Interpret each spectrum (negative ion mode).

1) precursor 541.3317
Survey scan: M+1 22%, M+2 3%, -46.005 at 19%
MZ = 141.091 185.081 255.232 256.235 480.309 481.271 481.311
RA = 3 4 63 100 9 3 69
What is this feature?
Mass differences fit C2H4O2 to 481.311. Ion formula C25H51NO9P-; adduct and structure open. Class: Glycerophospholipids. What was isolated is the M+1 isotope of that ion. tR 2.3 min. Energy setting: 35.

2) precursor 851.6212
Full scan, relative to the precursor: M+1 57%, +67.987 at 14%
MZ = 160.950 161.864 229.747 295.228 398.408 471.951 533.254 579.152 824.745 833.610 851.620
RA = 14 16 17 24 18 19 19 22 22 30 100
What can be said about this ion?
Mass differences fit H2O to 833.610. Best ion formula, uncertain: C49H87O11-. Another ion of the same compound would help confirm this. tR 3.6 min. Energy setting: 35.

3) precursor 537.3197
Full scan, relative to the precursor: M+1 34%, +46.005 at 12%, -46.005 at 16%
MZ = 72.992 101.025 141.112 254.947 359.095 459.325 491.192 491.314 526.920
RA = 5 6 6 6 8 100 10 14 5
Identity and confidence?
Mass differences fit CH2O2 to 491.314. Formula candidates: C33H45O6- (score 0.60, explains 58%). tR 3.2 min. Energy setting: 35.

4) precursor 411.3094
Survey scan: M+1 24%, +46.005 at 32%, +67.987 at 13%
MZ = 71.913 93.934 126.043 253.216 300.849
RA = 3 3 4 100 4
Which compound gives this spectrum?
Best ion formula, uncertain: C24H43O5-. tR 2.3 min. Energy setting: 35.

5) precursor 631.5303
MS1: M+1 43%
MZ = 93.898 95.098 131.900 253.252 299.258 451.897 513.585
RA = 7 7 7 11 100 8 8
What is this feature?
Formula candidates: C40H71O5- (score 0.43, explains 49%). tR 2.4 min. Energy setting: 35.

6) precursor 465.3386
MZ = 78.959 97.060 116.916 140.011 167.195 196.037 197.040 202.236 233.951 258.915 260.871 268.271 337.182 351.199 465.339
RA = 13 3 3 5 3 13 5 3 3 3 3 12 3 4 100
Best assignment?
Best ion formula, uncertain: C28H47O5-. What was isolated is the M+2 isotope of that ion. The spectrum may be mixed. tR 3.1 min. Energy setting: 35.

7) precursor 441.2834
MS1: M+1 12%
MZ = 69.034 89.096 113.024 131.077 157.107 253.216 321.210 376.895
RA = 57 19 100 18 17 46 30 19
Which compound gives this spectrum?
Ion formula C28H41O2S-; adduct and structure open. Another ion of the same compound would help confirm this. Some main peaks are unassigned, so the spectrum may be mixed. tR 2.1 min. Energy setting: 35.

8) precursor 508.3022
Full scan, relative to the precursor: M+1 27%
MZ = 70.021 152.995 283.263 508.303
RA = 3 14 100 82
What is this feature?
Best ion formula, uncertain: C24H47NO8P-. tR 2.3 min. Energy setting: 35.
Candidates for C24H48NO8P [M-H]-, with the chance of each: CCCCCCCCCCCCCCCCCC(=O)OCC(COP(=O)(O)OCCN)OC=O (9%); CCCCCCCCCCCCCCCCCC(=O)OC(COC=O)COP(=O)(O)OCCN (4%); none of these (87%)

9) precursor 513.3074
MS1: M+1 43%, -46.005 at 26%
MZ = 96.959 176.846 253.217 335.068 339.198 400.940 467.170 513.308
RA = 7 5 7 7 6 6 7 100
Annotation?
Best ion formula, uncertain: C23H47NO9P-. What was isolated is the M+1 isotope of that ion. tR 2.1 min. Energy setting: 35.

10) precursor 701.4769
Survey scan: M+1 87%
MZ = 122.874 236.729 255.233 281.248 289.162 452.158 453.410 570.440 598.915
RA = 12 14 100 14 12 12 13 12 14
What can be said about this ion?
Formula candidates: C38H70O9P- (score 0.35, explains 63%); C45H65O6- (score 0.15, explains 63%). tR 3.4 min. Energy setting: 35.

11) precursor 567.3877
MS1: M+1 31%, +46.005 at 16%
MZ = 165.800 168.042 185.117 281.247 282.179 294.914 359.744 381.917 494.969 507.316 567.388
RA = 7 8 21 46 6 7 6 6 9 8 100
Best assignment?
Ion C32H55O8-, likely [M-H]- of C32H56O8; structure open. A better scan would help confirm this. tR 2.3 min. Energy setting: 35.

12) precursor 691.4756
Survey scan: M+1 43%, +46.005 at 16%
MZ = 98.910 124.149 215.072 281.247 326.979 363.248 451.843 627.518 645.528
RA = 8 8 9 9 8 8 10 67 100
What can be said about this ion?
Best ion formula, uncertain: C38H68NaO9-. Another ion of the same compound would help confirm this. Some main peaks are unassigned, so the spectrum may be mixed. tR 3.9 min. Energy setting: 35.

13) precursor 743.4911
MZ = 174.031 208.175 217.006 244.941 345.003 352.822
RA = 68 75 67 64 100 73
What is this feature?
Best ion formula, uncertain: C39H68N4NaO8-. Another ion of the same compound would help confirm this. tR 3.6 min. Energy setting: 35.

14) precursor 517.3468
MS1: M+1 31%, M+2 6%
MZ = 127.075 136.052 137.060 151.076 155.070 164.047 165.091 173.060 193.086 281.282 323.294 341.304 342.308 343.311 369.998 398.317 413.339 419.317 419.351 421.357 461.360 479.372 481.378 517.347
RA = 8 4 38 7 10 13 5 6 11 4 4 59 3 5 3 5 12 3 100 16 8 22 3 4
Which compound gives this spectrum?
Formula candidates: C31H50O4P- (score 0.68, explains 91%); C26H49N2O8- (score 0.27, explains 85%). If right, neutral C31H51O4P, [M-H]-. tR 3.4 min. Energy setting: 35.

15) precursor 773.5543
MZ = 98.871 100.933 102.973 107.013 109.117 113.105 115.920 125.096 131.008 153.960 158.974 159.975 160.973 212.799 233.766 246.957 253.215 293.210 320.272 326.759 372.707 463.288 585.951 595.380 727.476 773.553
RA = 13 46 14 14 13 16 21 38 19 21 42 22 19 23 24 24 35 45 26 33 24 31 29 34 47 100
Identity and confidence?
Ion formula C46H77O9-; adduct and structure open. Another ion of the same compound would help confirm this. Some main peaks are unassigned, so the spectrum may be mixed. The spectrum may be mixed. tR 3.7 min. Energy setting: 35.

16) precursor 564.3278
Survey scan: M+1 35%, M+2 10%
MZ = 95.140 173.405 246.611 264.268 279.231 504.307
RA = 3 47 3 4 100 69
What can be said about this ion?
Mass differences fit C2H4O2 to 504.307. Probably LPC 18:2, C26H50NO7P, as [M+HCOO]-. tR 2.2 min. Energy setting: 35.

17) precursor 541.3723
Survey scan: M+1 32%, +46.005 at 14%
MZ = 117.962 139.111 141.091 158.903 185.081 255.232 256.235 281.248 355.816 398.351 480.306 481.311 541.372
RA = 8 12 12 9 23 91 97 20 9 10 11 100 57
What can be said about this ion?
Ion formula C30H53O8-; adduct and structure open. A better scan would help confirm this. tR 2.3 min. Energy setting: 35.

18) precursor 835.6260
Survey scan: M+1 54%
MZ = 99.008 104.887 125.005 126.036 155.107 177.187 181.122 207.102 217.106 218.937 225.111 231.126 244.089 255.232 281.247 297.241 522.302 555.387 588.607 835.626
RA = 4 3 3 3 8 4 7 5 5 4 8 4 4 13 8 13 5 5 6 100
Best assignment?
Ion formula C49H87O10-; adduct and structure open. A better scan would help confirm this. tR 3.9 min. Energy setting: 35.

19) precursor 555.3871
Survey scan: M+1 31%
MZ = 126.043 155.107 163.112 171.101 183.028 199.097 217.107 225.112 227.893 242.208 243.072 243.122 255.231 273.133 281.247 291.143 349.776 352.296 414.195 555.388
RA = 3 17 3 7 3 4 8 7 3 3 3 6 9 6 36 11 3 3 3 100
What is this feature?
Best ion formula, uncertain: C31H55O8-. tR 2.2 min. Energy setting: 35.

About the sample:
Species: Homo sapiens
Instrument: Obitrap ID-X Tribrid
Study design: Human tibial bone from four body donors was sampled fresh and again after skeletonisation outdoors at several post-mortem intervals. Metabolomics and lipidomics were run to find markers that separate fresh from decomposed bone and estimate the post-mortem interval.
Sample metadata: material: tibial bone; method: HILIC, negative ESI, metabolomics; clinical group: deceased body donor; time: 2-10 days (fresh, pre-placement); decomposition stage: Fresh
Data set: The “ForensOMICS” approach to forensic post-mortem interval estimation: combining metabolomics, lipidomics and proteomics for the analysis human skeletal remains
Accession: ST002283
